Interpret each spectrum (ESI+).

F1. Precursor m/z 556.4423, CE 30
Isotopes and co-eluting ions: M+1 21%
mz: 89.0596, int: 100 C4H9O2+; mz: 133.0861, int: 95 C6H13O3+; mz: 169.1877, int: 25; mz: 177.1121, int: 52 C8H17O4+; mz: 250.9171, int: 27
-> Likely Octaethylene glycol monododecyl ether, CCCCCCCCCCCCOCCOCCOCCOCCOCCOCCOCCOCCO or a close isomer (C28H58O9, [M+NH4]+). Class: Organooxygen compounds. Elutes at 1009 s.
Possible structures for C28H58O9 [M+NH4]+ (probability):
  Octaethylene glycol monododecyl ether, CCCCCCCCCCCCOCCOCCOCCOCCOCCOCCOCCOCCO 71%
  other 29%

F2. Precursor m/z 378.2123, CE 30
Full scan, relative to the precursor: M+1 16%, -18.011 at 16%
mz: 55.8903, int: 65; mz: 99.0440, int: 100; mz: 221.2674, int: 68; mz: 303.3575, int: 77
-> Ion formula C17H32NO8+; adduct and structure open. This scan alone may not settle the call. Some main peaks are unassigned, so the spectrum may be mixed. Elutes at 1009 s.

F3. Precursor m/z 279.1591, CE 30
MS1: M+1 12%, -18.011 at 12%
mz: 78.0951, int: 8; mz: 102.0647, int: 7; mz: 149.0231, int: 100 C8H5O3+
-> Ion formula probably C16H23O4+. Elutes at 1009 s.
Possible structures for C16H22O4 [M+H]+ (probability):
  Dibutyl phthalate, CCCCOC(=O)c1ccccc1C(=O)OCCCC 26%
  Diisobutyl phthalate, CC(C)COC(=O)c1ccccc1C(=O)OCC(C)C 5%
  Octyl hydrogen phthalate, CCCCCCCCOC(=O)c1ccccc1C(=O)O 4%
  MEHP, CCCCC(CC)COC(=O)c1ccccc1C(=O)O 3%
  other 62%

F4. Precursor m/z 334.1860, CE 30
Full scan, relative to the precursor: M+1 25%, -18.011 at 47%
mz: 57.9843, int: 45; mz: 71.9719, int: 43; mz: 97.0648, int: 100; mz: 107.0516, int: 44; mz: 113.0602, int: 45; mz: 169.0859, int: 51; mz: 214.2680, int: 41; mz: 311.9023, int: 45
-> Ion formula probably C15H28NO7+. This scan alone may not settle the call. Some main peaks are unassigned, so the spectrum may be mixed. Elutes at 1009 s.

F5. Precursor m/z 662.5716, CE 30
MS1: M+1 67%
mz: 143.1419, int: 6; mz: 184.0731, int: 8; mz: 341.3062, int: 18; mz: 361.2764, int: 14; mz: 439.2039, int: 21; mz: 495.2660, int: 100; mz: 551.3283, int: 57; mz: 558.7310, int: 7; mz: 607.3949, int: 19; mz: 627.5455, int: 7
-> Ion formula C41H76NO5+; adduct and structure open. Some main peaks are unassigned, so the spectrum may be mixed. Elutes at 1010 s.

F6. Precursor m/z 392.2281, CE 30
mz: 57.0699, int: 12 C4H9+; mz: 71.0856, int: 11 C5H11+; mz: 149.0232, int: 100 C8H5O3+; mz: 150.0264, int: 36; mz: 167.0341, int: 11 C8H7O4+; mz: 168.0375, int: 7; mz: 302.0385, int: 3
-> Ion formula probably C18H34NO8+. The call may need more than this one scan. The spectrum may be mixed. Elutes at 1010 s.

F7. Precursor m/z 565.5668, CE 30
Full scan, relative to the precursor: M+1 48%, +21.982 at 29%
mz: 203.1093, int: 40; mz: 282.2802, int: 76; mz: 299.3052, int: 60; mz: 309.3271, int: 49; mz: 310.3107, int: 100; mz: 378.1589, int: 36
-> Tentatively N-[2-(hexadecanoylamino)ethyl]octadecanamide, CCCCCCCCCCCCCCCCCC(=O)NCCNC(=O)CCCCCCCCCCCCCCC or a related isomer (C36H72N2O2, [M+H]+). Elutes at 1010 s.

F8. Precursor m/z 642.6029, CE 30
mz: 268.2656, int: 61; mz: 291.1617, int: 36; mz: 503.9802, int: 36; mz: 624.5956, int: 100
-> Ion formula probably C39H80NO5+. Elutes at 1010 s.

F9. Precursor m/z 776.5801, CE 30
mz: 167.9801, int: 11; mz: 184.0732, int: 100 C5H15NO4P+; mz: 185.0765, int: 12; mz: 605.5601, int: 17; mz: 617.6071, int: 14; mz: 635.6191, int: 18
-> Likely the lipid PS O-36:1 (C42H82NO9P, [M+H]+). This scan alone may not settle the call. The spectrum may be mixed. Elutes at 1010 s.

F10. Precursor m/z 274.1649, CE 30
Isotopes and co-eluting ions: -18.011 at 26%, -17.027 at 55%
mz: 76.1017, int: 80; mz: 171.1444, int: 77; mz: 193.1225, int: 100 C12H17O2+ (loss of CH7NO3); mz: 239.1268, int: 98 C13H19O4+ (loss of H2O + NH3)
-> Ion formula probably C13H24NO5+. Elutes at 1010 s.

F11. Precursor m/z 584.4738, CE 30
mz: 87.8648, int: 28; mz: 89.0597, int: 86 C4H9O2+; mz: 133.0858, int: 100 C6H13O3+; mz: 180.9064, int: 25; mz: 191.8836, int: 30
-> Likely formula C30H62O9 ([M+NH4]+, ion C30H66NO9+). Elutes at 1010 s.
Possible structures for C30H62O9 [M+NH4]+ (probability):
  CCCCCCCCCCCCCCOCCOCCOCCOCCOCCOCCOCCOCCO 29%
  other 71%

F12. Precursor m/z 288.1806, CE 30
mz: 70.9277, int: 12; mz: 72.9527, int: 11; mz: 88.0757, int: 44 C4H10NO+; mz: 106.0858, int: 100 C4H12NO2+; mz: 227.2014, int: 20
-> Ion formula C14H26NO5+; adduct and structure open. This scan alone may not settle the call. The spectrum may be mixed. Elutes at 1010 s.

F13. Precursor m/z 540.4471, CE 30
mz: 60.0598, int: 14; mz: 71.1058, int: 13; mz: 89.0403, int: 12; mz: 89.0598, int: 30; mz: 133.0860, int: 45; mz: 184.9153, int: 11; mz: 218.8342, int: 12; mz: 241.7497, int: 12; mz: 256.2635, int: 100 C16H34NO+; mz: 283.2630, int: 29 C18H35O2+; mz: 284.2953, int: 40 C18H38NO+; mz: 311.2957, int: 68; mz: 505.9309, int: 13
-> Ion formula C28H62NO8+; adduct and structure open. Class: Organooxygen compounds. This scan alone may not settle the call. The spectrum may be mixed. Elutes at 1010 s.

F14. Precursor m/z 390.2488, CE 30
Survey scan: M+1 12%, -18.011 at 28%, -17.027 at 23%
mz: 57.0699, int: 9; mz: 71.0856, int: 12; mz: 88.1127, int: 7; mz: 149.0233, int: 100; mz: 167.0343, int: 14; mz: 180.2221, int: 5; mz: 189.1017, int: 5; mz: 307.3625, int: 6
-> By mass alone: 71.0856 C5H11+, 57.0699 C4H9+. Elutes at 1011 s.

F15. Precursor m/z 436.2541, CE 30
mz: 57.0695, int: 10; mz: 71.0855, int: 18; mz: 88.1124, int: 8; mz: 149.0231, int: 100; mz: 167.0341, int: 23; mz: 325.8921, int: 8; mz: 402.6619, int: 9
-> By mass alone: 88.1124 C5H14N+, 71.0855 C5H11+, 57.0695 C4H9+. The spectrum may be mixed. Elutes at 1011 s.

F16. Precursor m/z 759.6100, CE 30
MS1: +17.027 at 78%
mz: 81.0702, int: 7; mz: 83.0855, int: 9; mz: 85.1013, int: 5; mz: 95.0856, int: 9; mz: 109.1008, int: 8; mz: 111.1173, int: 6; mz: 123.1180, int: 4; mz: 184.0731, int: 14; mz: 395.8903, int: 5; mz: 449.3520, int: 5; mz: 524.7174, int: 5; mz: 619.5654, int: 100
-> Ion formula probably C43H85NO7P+. What was isolated is the M+1 isotope of that ion. Elutes at 1012 s.

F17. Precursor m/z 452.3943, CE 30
mz: 63.9509, int: 49; mz: 89.0600, int: 88; mz: 133.0861, int: 58; mz: 137.9480, int: 53; mz: 239.1489, int: 100 C10H23O6+
-> Ion formula probably C24H54NO6+. The spectrum may be mixed. Elutes at 1012 s.
Possible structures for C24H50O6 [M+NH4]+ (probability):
  CCCCCCCCCCCCCCOCCOCCOCCOCCOCCO 26%
  other 74%

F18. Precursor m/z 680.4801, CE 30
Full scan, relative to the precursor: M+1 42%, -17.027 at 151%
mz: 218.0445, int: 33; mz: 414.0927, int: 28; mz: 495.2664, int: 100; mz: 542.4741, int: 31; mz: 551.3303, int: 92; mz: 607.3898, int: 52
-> Ion formula probably C42H67NO4P+. This scan alone may not settle the call. Elutes at 1013 s.

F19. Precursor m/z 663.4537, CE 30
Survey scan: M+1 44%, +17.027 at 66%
mz: 439.2050, int: 24; mz: 451.0512, int: 2; mz: 495.2663, int: 100 C30H40O4P+; mz: 495.3586, int: 4 C29H52O4P+; mz: 496.2683, int: 6; mz: 551.3293, int: 59; mz: 552.3273, int: 4; mz: 607.3893, int: 20 C38H56O4P+ (loss of C4H8)
-> Likely Tris(2,4-di-tert-butylphenyl)phosphate, CC(C)(C)c1ccc(OP(=O)(Oc2ccc(C(C)(C)C)cc2C(C)(C)C)Oc2ccc(C(C)(C)C)cc2C(C)(C)C)c(C(C)(C)C)c1 (C42H63O4P, [M+H]+). Class: Organic phosphoric acids and derivatives. Elutes at 1013 s.
Possible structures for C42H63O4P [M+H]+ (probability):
  Tris(2,4-di-tert-butylphenyl)phosphate, CC(C)(C)c1ccc(OP(=O)(Oc2ccc(C(C)(C)C)cc2C(C)(C)C)Oc2ccc(C(C)(C)C)cc2C(C)(C)C)c(C(C)(C)C)c1 82%
  other 18%

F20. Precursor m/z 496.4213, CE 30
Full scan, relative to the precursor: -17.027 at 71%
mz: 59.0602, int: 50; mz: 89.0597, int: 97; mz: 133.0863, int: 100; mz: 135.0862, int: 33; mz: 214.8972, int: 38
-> Likely formula C26H54O7 ([M+NH4]+, ion C26H58NO7+). This scan alone may not settle the call. Elutes at 1013 s.
Possible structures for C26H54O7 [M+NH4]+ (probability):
  3,6,9,12,15,18-Hexaoxadotriacontan-1-ol, CCCCCCCCCCCCCCOCCOCCOCCOCCOCCOCCO 28%
  CCCCCCCCCCCCC(C)OCCOCCOCCOCCOCCOCCO (in silico) 5%
  other 67%

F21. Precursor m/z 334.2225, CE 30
mz: 57.0335, int: 73 C3H5O+; mz: 69.0696, int: 50 C5H9+; mz: 97.0646, int: 100 C6H9O+; mz: 101.0594, int: 53 C5H9O2+; mz: 113.0597, int: 85 C6H9O2+; mz: 115.0755, int: 75 C6H11O2+; mz: 123.0802, int: 56 C8H11O+; mz: 162.8678, int: 45
-> Ion formula probably C16H32NO6+. The spectrum may be mixed. Elutes at 1013 s.

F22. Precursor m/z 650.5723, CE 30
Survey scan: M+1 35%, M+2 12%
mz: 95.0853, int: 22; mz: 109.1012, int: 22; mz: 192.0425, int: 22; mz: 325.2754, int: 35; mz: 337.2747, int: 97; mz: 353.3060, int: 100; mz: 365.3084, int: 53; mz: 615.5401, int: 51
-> Ion formula C40H76NO5+; adduct and structure open. Elutes at 1014 s.

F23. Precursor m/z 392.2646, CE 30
mz: 57.0699, int: 11 C4H9+; mz: 71.0853, int: 15 C5H11+; mz: 72.0886, int: 4; mz: 76.0621, int: 3; mz: 88.1120, int: 13 C5H14N+; mz: 149.0232, int: 100 C8H5O3+; mz: 150.0265, int: 40; mz: 167.0342, int: 14 C8H7O4+; mz: 168.0376, int: 5
-> Ion formula probably C19H38NO7+. Another ion of the same compound would help confirm this. The spectrum may be mixed. Elutes at 1014 s.

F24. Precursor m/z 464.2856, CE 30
mz: 55.0433, int: 26; mz: 74.0964, int: 100 C4H12N+; mz: 88.1122, int: 37 C5H14N+; mz: 99.0442, int: 29 C5H7O2+; mz: 102.1279, int: 26 C6H16N+; mz: 190.8612, int: 28; mz: 422.2418, int: 25
-> Ion formula probably C22H42NO9+. Another ion of the same compound would help confirm this. The spectrum may be mixed. Elutes at 1014 s.

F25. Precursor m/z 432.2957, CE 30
mz: 88.1119, int: 100 C5H14N+; mz: 127.0417, int: 21 C9H5N+•; mz: 153.8680, int: 24; mz: 428.2094, int: 19
-> Ion formula probably C22H42NO7+. This scan alone may not settle the call. The spectrum may be mixed. Elutes at 1014 s.

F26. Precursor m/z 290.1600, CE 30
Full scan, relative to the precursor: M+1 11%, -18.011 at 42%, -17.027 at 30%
mz: 57.0382, int: 35; mz: 75.8782, int: 40; mz: 127.0754, int: 50 C7H11O2+; mz: 165.1700, int: 38; mz: 169.0862, int: 100 C9H13O3+
-> Likely formula C13H20O6 ([M+NH4]+, ion C13H24NO6+). This scan alone may not settle the call. Elutes at 1014 s.

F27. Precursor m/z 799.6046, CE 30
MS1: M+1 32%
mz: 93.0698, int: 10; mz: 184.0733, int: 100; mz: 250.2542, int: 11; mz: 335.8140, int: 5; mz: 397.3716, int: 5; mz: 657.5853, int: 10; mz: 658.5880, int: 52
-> Ion formula C45H85NO8P+; adduct and structure open. Class: Glycerophospholipids. What was isolated is the M+1 isotope of that ion. Elutes at 1014 s.

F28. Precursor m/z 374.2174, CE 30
mz: 74.0963, int: 34 C4H12N+; mz: 88.1122, int: 100 C5H14N+; mz: 102.1276, int: 43 C6H16N+; mz: 111.1209, int: 27; mz: 211.1918, int: 33
-> Ion formula probably C18H32NO7+. This scan alone may not settle the call. The spectrum may be mixed. Elutes at 1015 s.

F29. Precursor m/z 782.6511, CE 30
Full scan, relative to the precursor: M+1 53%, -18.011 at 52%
mz: 106.8668, int: 9; mz: 164.0100, int: 11; mz: 184.0727, int: 15 C9H12O4+•; mz: 238.2529, int: 21 C16H32N+; mz: 250.2528, int: 100 C17H32N+; mz: 442.0919, int: 8; mz: 602.5995, int: 19; mz: 735.4692, int: 10
-> Likely formula C46H87NO8 ([M+H]+, ion C46H88NO8+). Elutes at 1015 s.

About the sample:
Organism or sample type: Caenorhabditis elegans
MS platform: Thermo Orbitrap ID-X Tribrid
Sample metadata: material: whole worms (day 1 adults); genotype: osm-8(dr170) ptr-23(dr180) double mutant; method: positive mode lipidomics, C18; medium: NGM plates with OP50, 51 mM NaCl; time: day 1 adult; chromatography: Reversed phase; Thermo Accucore Vanquish C18+ UHPLC (100 x 2.1mm, 1.5um)
Project: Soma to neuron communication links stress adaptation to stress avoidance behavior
